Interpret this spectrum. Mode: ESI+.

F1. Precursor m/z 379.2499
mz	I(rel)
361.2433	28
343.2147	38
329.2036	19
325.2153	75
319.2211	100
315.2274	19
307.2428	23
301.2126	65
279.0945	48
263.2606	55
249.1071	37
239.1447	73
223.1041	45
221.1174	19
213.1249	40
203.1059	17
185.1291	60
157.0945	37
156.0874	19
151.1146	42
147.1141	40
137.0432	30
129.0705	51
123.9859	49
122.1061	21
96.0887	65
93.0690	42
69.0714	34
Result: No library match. No formula scored well. By mass alone: 129.0705 C10H9+.

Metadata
Sample origin: Homo sapiens
Acquired on: 6545 Q-TOF LC/MS
Data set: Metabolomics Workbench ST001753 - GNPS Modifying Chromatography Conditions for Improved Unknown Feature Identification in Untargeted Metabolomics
